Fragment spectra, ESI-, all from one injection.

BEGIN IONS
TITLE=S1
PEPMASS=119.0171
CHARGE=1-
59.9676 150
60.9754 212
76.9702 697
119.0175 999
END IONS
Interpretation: Ion formula probably C4H7O2S-. Estimated probability 0.51. Elutes at 256 s. CE 77.
Peak formulas, by exact mass: 60.9754: CHOS-; 76.9702: CHO2S-; 119.0175: precursor

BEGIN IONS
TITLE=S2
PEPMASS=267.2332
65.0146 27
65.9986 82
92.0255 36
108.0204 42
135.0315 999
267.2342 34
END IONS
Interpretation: Ion formula probably C17H31O2-. Much of the strong signal is not assigned to this ion. The spectrum may be mixed. Elutes at 266 s. CE 77.

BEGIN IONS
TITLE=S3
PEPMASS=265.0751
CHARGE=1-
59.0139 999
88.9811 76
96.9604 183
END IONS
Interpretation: Ion formula probably C10H17O6S-. Estimated probability 0.62. Elutes at 253 s. CE 77.
Peak formulas, by exact mass: 59.0139: C2H3O2-; 96.9604: HO4S-

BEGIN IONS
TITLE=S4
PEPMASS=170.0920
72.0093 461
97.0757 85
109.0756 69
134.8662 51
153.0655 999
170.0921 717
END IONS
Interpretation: Losses from the precursor: NH3 to 153.0655. No formula scored well. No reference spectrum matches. Elutes at 251 s. CE 77.

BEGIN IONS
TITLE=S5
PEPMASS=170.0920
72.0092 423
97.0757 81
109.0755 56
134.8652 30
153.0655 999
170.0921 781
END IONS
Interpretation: Losses from the precursor: NH3 to 153.0655. No formula scored well. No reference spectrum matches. Elutes at 254 s. CE 77.

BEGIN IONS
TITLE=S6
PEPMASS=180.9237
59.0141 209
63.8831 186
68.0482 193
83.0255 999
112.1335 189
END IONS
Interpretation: No formula scored well. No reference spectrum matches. Elutes at 261 s. CE 77.

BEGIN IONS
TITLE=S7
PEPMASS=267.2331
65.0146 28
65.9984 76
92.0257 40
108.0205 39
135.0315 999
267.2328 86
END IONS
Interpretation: Ion formula probably C17H31O2-. Much of the strong signal is not assigned to this ion. The spectrum may be mixed. Elutes at 255 s. CE 77.

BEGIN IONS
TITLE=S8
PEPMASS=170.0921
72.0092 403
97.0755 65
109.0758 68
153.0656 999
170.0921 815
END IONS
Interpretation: Losses from the precursor: NH3 to 153.0656. No formula scored well. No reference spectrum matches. Elutes at 264 s. CE 77.

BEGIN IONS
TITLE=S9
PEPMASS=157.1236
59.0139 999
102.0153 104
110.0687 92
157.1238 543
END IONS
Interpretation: Likely formula C9H18O2 ([M-H]-, ion C9H17O2-). Estimated probability 0.84. The spectrum may be mixed. Elutes at 258 s. CE 77.
Structure candidates for C9H18O2 [M-H]-, most likely first: Heptyl acetate, CCCCCCCOC(C)=O, p=0.28; none of these, p=0.72
Peak formulas, by exact mass: 59.0139: C2H3O2-; 157.1238: precursor

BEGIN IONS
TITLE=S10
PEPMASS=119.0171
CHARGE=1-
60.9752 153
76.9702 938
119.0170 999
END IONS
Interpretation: Ion formula probably C4H7O2S-. Class: Sulfonyls. Estimated probability 0.51. Elutes at 260 s. CE 77.
Peak formulas, by exact mass: 60.9752: CHOS-; 76.9702: CHO2S-; 119.0170: precursor

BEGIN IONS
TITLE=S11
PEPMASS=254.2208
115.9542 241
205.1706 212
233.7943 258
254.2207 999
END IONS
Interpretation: The ion is C16H29O2-. What was isolated is the M+1 isotope of that ion. Elutes at 253 s. CE 77.

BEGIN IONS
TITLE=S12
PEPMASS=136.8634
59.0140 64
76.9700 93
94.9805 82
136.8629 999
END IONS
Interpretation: Reads as inorganic or metal-containing ion. A better scan would help confirm this. Estimated probability 0.78. The spectrum may be mixed. Elutes at 261 s. CE 77.

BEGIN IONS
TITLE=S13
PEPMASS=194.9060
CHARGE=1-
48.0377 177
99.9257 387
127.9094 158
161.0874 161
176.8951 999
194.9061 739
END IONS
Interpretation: Reads as inorganic or metal-containing ion. Estimated probability 0.65. Elutes at 260 s. CE 77.

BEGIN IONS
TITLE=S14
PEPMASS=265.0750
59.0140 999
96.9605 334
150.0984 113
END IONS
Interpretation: Ion formula probably C10H17O6S-. Estimated probability 0.81. Elutes at 259 s. CE 77.
Peak formulas, by exact mass: 59.0140: C2H3O2-; 96.9605: HO4S-

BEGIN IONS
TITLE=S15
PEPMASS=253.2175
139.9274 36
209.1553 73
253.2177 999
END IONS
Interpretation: Likely formula C16H30O2 ([M-H]-, ion C16H29O2-). A better scan would help confirm this. Estimated probability 0.73. Elutes at 256 s. CE 77.
Peak formulas, by exact mass: 209.1553: C13H21O2-; 253.2177: precursor

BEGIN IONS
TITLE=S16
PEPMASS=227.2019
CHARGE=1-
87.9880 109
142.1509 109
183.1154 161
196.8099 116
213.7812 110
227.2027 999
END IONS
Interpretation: The ion is C14H27O2-. Elutes at 263 s. CE 77.

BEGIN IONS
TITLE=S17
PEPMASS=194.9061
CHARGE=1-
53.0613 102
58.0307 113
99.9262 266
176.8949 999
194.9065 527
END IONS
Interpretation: Reads as inorganic or metal-containing ion. Estimated probability 0.65. Elutes at 256 s. CE 77.

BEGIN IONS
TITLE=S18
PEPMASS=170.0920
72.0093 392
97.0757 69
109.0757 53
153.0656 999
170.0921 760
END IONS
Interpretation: Losses from the precursor: NH3 to 153.0656. No formula scored well. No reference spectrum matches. Elutes at 261 s. CE 77.

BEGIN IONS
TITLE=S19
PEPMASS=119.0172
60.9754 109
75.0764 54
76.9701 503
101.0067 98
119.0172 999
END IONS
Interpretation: Ion formula probably C4H7O2S-. Class: Sulfonyls. Estimated probability 0.51. Elutes at 265 s. CE 77.
Peak formulas, by exact mass: 60.9754: CHOS-; 76.9701: CHO2S-; 101.0067: C4H5OS-; 119.0172: precursor

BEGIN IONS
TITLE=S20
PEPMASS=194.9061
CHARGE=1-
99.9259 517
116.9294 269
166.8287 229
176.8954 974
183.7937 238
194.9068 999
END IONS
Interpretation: Reads as inorganic or metal-containing ion. Estimated probability 0.65. Elutes at 263 s. CE 77.

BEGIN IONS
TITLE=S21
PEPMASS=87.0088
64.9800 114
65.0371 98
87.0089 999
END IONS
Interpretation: The ion is C3H3O3-. A better scan would help confirm this. Elutes at 257 s. CE 77.

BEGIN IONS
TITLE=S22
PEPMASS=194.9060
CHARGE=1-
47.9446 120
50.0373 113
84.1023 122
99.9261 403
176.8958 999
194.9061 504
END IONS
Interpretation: Reads as inorganic or metal-containing ion. Estimated probability 0.65. Elutes at 252 s. CE 77.

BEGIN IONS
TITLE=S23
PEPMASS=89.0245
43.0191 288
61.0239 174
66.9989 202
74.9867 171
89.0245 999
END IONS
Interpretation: The ion is C3H5O3-. Elutes at 253 s. CE 77.

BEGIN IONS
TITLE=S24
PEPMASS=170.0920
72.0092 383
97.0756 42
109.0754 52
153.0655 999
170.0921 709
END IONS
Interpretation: Losses from the precursor: NH3 to 153.0655. No formula scored well. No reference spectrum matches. Elutes at 257 s. CE 77.

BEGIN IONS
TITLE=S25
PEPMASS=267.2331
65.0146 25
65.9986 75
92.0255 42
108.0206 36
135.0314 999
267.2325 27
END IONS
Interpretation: Ion formula probably C17H31O2-. Much of the strong signal is not assigned to this ion. The spectrum may be mixed. Elutes at 258 s. CE 77.

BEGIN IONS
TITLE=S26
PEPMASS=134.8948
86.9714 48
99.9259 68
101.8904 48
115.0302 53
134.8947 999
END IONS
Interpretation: Reads as inorganic or metal-containing ion. Estimated probability 0.65. The spectrum may be mixed. Elutes at 256 s. CE 77.

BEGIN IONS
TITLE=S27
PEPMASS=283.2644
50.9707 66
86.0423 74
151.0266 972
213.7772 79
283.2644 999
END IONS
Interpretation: The ion is C18H35O2-. Elutes at 255 s. CE 77.

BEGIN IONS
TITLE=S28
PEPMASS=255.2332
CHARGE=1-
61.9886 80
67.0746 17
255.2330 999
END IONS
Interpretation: The ion is C16H31O2-. A better scan would help confirm this. Elutes at 266 s. CE 77.

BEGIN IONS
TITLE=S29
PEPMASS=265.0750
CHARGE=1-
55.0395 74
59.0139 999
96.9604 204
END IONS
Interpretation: Ion formula probably C10H17O6S-. Estimated probability 0.70. Elutes at 256 s. CE 77.
Peak formulas, by exact mass: 59.0139: C2H3O2-; 96.9604: HO4S-

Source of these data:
Sample origin: Escherichia coli
Mass spectrometer: Thermo Orbitrap Exploris 240
Run details: time: 0 h; dose: 4x MIC; strain: clinical isolate; material: bacterial cell pellet
Dataset: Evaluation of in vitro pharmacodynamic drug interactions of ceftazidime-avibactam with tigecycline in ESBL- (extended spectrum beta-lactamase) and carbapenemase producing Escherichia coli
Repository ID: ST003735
